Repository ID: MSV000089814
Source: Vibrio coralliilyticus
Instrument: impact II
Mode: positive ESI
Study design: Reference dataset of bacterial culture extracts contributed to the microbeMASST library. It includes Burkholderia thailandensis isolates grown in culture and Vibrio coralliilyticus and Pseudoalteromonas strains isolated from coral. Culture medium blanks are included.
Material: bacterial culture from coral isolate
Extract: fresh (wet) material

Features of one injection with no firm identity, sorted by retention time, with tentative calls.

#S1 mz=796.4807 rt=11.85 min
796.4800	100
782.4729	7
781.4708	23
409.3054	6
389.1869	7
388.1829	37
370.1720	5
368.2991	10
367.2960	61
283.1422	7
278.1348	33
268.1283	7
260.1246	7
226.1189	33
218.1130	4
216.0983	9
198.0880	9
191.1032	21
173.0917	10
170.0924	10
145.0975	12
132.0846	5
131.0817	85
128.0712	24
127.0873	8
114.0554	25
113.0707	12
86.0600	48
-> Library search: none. No confident formula. Low-mass fragments fit 128.0712 C6H10NO2+, 127.0873 C6H11N2O+, 114.0554 C5H8NO2+, 113.0707 C5H9N2O+, 86.0600 C4H8NO+.

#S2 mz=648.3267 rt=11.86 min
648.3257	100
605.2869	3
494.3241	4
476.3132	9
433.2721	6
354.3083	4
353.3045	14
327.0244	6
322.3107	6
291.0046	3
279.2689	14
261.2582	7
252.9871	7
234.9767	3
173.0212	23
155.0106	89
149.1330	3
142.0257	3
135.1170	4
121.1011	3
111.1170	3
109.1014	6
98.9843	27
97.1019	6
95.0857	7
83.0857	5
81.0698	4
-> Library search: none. No confident formula. Low-mass fragments fit 109.1014 C8H13+, 97.1019 C7H13+, 95.0857 C7H11+, 83.0857 C6H11+.

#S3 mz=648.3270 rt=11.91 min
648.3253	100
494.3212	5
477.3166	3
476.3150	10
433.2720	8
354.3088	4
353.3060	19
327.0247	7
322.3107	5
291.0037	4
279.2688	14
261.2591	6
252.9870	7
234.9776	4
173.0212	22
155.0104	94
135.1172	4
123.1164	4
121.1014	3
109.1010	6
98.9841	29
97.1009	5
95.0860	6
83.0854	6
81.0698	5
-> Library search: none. No confident formula. Low-mass fragments fit 109.1010 C8H13+, 97.1009 C7H13+, 95.0860 C7H11+, 83.0854 C6H11+.

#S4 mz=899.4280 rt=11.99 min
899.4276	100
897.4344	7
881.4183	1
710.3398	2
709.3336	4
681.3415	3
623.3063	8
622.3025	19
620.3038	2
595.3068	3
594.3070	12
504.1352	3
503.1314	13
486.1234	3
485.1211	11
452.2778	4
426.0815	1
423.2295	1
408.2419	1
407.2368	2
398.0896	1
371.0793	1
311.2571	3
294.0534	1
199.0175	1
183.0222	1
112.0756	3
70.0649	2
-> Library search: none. No confident formula. Low-mass fragments fit 70.0649 C4H8N+.

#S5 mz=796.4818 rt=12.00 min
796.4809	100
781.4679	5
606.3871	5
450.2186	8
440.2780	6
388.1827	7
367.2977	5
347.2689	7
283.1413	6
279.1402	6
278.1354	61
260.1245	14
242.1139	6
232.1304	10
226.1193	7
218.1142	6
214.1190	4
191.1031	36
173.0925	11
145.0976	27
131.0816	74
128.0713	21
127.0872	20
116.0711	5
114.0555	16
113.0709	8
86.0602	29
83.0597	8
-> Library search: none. No confident formula. Low-mass fragments fit 128.0713 C6H10NO2+, 127.0872 C6H11N2O+, 116.0711 C5H10NO2+, 114.0555 C5H8NO2+, 113.0709 C5H9N2O+, 86.0602 C4H8NO+.

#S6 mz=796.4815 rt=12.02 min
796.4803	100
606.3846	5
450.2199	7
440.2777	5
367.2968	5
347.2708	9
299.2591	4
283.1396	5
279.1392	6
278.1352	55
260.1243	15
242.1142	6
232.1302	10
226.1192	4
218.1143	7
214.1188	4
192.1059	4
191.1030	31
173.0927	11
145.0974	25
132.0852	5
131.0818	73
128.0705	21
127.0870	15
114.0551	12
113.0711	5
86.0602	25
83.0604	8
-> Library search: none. No confident formula. Low-mass fragments fit 114.0551 C5H8NO2+, 113.0711 C5H9N2O+, 86.0602 C4H8NO+, 83.0604 C4H7N2+.

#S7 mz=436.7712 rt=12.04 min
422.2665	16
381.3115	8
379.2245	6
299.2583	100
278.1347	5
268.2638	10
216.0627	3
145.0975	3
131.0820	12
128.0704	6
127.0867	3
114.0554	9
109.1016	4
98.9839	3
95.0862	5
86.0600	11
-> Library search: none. No confident formula. Low-mass fragments fit 114.0554 C5H8NO2+, 95.0862 C7H11+, 86.0600 C4H8NO+.

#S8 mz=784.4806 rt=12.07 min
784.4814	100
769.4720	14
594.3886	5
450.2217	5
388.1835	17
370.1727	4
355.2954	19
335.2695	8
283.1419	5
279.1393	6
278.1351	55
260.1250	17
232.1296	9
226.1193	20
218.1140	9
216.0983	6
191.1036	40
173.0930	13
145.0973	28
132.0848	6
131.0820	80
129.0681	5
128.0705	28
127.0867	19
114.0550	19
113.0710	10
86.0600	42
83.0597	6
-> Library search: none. No confident formula. Low-mass fragments fit 114.0550 C5H8NO2+, 113.0710 C5H9N2O+, 86.0600 C4H8NO+.

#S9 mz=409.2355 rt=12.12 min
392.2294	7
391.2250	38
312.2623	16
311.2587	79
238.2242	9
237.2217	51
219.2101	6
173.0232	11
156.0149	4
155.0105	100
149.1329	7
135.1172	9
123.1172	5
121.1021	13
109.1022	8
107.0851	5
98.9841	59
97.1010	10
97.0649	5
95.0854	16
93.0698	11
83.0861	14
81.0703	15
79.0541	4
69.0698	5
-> A weak lead: LPA 16:1, C19H37O7P, [M+H]+.
Peaks: 391.2250: C19H36O6P+ | 311.2587: C19H35O3+ | 237.2217: C16H29O+ | 219.2101: C16H27+ | 155.0105: C3H8O5P+ | 149.1329: C11H17+ | 135.1172: C10H15+ | 123.1172: C9H15+ | 121.1021: C9H13+ | 109.1022: C8H13+ | 107.0851: C8H11+ | 98.9841: H4O4P+ | 97.1010: C7H13+ | 97.0649: C6H9O+ | 95.0854: C7H11+ | 93.0698: C7H9+ | 83.0861: C6H11+ | 81.0703: C6H9+ | 79.0541: C6H7+ | 69.0698: C5H9+

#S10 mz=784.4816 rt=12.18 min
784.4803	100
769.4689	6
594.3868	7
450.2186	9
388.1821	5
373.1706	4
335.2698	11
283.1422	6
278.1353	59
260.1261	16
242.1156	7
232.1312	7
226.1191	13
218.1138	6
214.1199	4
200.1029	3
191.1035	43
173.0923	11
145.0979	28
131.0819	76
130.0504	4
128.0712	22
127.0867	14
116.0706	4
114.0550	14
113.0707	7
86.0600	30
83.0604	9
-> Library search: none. No confident formula. Low-mass fragments fit 130.0504 C5H8NO3+, 128.0712 C6H10NO2+, 116.0706 C5H10NO2+, 114.0550 C5H8NO2+, 113.0707 C5H9N2O+, 86.0600 C4H8NO+, 83.0604 C4H7N2+.

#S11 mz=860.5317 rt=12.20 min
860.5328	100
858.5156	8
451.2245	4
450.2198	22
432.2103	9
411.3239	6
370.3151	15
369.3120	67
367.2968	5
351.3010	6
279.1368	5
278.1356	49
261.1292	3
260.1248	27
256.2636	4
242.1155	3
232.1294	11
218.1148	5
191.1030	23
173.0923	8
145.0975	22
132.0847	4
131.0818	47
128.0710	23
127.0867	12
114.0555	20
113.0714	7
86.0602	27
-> Likely formula C40H73N7O13 ([M+H]+, ion C40H74N7O13+).
Peaks: 860.5328: C40H74N7O13+ precursor | 369.3120: C21H41N2O3+ | 367.2968: C21H39N2O3+ | 351.3010: C21H39N2O2+ | 256.2636: C16H34NO+ | 242.1155: C11H12N7+ | 173.0923: C7H13N2O3+ | 145.0975: C6H13N2O2+ | 131.0818: C5H11N2O2+ | 128.0710: C6H10NO2+ | 127.0867: C6H11N2O+ | 114.0555: C5H8NO2+ | 113.0714: C5H9N2O+ | 86.0602: C4H8NO+
Possible structures for C40H73N7O13 [M+H]+ (probability): CCCCCCCCCCCCCCCC(=O)NC(CCCN(O)C(C)=O)C(=O)NC(CCCN(O)C(C)=O)C(=O)NC(CO)C(=O)NC(CCCN(O)C(C)=O)C(=O)O (in silico), p=0.20 | something else, p=0.80

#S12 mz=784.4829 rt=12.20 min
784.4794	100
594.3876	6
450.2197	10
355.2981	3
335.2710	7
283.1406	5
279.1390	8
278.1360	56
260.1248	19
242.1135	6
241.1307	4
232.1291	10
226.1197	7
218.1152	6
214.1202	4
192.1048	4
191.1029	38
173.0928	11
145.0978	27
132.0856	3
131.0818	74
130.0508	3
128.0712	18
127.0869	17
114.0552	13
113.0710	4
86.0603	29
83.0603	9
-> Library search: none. No confident formula. Low-mass fragments fit 128.0712 C6H10NO2+, 114.0552 C5H8NO2+, 113.0710 C5H9N2O+, 86.0603 C4H8NO+, 83.0603 C4H7N2+.

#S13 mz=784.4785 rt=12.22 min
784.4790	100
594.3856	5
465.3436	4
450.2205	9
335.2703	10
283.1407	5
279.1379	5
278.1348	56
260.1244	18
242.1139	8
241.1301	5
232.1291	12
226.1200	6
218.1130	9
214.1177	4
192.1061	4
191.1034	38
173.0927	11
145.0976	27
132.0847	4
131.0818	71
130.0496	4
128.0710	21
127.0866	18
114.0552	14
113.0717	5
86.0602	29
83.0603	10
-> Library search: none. No confident formula. Low-mass fragments fit 130.0496 C5H8NO3+, 114.0552 C5H8NO2+, 113.0717 C5H9N2O+, 86.0602 C4H8NO+, 83.0603 C4H7N2+.

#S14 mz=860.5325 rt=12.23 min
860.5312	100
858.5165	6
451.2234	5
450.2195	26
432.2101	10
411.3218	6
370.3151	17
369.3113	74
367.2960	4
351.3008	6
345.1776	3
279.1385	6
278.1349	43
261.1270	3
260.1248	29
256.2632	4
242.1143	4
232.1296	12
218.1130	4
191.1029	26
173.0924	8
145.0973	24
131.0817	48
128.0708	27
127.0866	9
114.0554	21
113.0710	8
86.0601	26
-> Likely formula C40H73N7O13 ([M+H]+, ion C40H74N7O13+).
Peaks: 860.5312: C40H74N7O13+ precursor | 369.3113: C21H41N2O3+ | 367.2960: C21H39N2O3+ | 351.3008: C21H39N2O2+ | 256.2632: C16H34NO+ | 218.1130: C8H16N3O4+ | 173.0924: C7H13N2O3+ | 145.0973: C6H13N2O2+ | 131.0817: C5H11N2O2+ | 128.0708: C6H10NO2+ | 127.0866: C6H11N2O+ | 114.0554: C5H8NO2+ | 113.0710: C5H9N2O+ | 86.0601: C4H8NO+
Possible structures for C40H73N7O13 [M+H]+ (probability): CCCCCCCCCCCCCCCC(=O)NC(CCCN(O)C(C)=O)C(=O)NC(CCCN(O)C(C)=O)C(=O)NC(CO)C(=O)NC(CCCN(O)C(C)=O)C(=O)O (in silico), p=0.20 | something else, p=0.80

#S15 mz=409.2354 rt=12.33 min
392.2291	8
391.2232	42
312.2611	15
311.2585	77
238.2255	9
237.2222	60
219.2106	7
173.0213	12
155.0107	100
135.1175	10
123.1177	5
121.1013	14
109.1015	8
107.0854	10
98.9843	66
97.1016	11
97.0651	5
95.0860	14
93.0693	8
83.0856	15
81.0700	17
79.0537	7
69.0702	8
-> A weak lead: LPA 16:1, C19H37O7P, [M+H]+.
Peaks: 391.2232: C19H36O6P+ | 311.2585: C19H35O3+ | 237.2222: C16H29O+ | 219.2106: C16H27+ | 173.0213: C3H10O6P+ | 155.0107: C3H8O5P+ | 135.1175: C10H15+ | 123.1177: C9H15+ | 121.1013: C9H13+ | 109.1015: C8H13+ | 107.0854: C8H11+ | 98.9843: H4O4P+ | 97.1016: C7H13+ | 97.0651: C6H9O+ | 95.0860: C7H11+ | 93.0693: C7H9+ | 83.0856: C6H11+ | 81.0700: C6H9+ | 79.0537: C6H7+ | 69.0702: C5H9+

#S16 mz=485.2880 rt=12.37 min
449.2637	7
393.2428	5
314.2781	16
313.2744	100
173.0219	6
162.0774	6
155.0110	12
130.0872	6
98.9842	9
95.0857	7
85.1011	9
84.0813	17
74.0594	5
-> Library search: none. No confident formula. Low-mass fragments fit 130.0872 C6H12NO2+, 95.0857 C7H11+, 85.1011 C6H13+, 84.0813 C5H10N+. Commonly read as 84.0813 (lysine or pipecolate immonium), though other structures fit.

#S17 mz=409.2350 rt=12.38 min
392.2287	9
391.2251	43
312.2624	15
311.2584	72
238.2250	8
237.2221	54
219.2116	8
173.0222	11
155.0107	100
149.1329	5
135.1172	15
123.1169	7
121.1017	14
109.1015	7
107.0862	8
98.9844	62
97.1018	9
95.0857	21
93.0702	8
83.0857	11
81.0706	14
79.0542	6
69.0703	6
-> A weak lead: LPA 16:1, C19H37O7P, [M+H]+.
Peaks: 391.2251: C19H36O6P+ | 311.2584: C19H35O3+ | 237.2221: C16H29O+ | 219.2116: C16H27+ | 155.0107: C3H8O5P+ | 149.1329: C11H17+ | 135.1172: C10H15+ | 123.1169: C9H15+ | 121.1017: C9H13+ | 109.1015: C8H13+ | 107.0862: C8H11+ | 98.9844: H4O4P+ | 97.1018: C7H13+ | 95.0857: C7H11+ | 93.0702: C7H9+ | 83.0857: C6H11+ | 81.0706: C6H9+ | 79.0542: C6H7+ | 69.0703: C5H9+

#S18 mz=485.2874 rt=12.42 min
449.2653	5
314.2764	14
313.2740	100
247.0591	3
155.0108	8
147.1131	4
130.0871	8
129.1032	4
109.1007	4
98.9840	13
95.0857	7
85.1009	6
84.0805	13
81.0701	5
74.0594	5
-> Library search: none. No confident formula. Low-mass fragments fit 130.0871 C6H12NO2+, 95.0857 C7H11+, 85.1009 C6H13+, 84.0805 C5H10N+, 81.0701 C6H9+.

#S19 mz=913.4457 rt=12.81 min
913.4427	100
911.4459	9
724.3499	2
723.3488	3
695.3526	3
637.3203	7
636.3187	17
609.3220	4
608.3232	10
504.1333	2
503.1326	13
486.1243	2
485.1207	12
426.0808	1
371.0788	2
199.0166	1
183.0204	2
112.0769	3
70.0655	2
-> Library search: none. No confident formula. Low-mass fragments fit 112.0769 C6H10NO+, 70.0655 C4H8N+.
